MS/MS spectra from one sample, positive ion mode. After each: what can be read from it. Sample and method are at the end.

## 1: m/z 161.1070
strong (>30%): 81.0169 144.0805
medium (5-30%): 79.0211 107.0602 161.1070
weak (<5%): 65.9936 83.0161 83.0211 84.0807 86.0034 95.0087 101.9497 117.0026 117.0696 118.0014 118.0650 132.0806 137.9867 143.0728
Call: [M+H]+ of C10H12N2, probably Anatabine, C1=CCC(c2cccnc2)NC1. Likely class: Organonitrogen compounds. Estimated probability 0.80. Retention 90 s.
Candidates for C10H12N2 [M+H]+, with the chance of each: 0.80 Anatabine, C1=CCC(c2cccnc2)NC1; 0.20 something else
Peak formulas, by exact mass: 107.0602: C6H7N2+ (C4H6 lost); 144.0805: C10H10N+ (NH3 lost); 161.1070: C10H13N2+ precursor

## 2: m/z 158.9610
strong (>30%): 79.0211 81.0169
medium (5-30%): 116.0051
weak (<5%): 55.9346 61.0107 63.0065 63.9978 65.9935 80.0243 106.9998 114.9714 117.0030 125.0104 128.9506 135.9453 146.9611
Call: Reads as inorganic or metal-containing ion. This scan alone may not settle the call. Estimated probability 0.78. Retention 108 s.

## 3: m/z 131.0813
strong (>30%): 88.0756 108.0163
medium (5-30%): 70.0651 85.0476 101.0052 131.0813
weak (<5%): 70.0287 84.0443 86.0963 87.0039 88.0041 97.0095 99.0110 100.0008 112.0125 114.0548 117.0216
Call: [M+H]+ of C5H10N2O2, probably morpholine-4-carboxamide, NC(=O)N1CCOCC1. Likely class: Oxazinanes. Estimated probability 0.71. Retention 84 s.
Candidates for C5H10N2O2 [M+H]+, with the chance of each: 0.71 morpholine-4-carboxamide, NC(=O)N1CCOCC1; 0.04 4-(hydroxymethyl)-5-methylimidazolidin-2-one, CC1NC(=O)NC1CO; 0.25 something else
Peak formulas, by exact mass: 70.0651: C4H8N+ (CH3NO2 lost); 88.0756: C4H10NO+ (HNCO lost); 114.0548: C5H8NO2+ (NH3 lost); 131.0813: C5H11N2O2+ precursor

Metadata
Source: Nicotiana benthamiana
Acquired on: Q Exactive
Study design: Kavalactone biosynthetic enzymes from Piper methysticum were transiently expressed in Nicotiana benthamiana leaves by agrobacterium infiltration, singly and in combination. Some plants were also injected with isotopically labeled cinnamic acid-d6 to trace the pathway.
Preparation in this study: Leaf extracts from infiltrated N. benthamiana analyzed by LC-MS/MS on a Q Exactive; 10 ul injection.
Treatment: cinnamic acid-d6 injection
Genotype: expressing PmSPS1, PmSPS2 and PmOMT4
Material: leaf
Dataset: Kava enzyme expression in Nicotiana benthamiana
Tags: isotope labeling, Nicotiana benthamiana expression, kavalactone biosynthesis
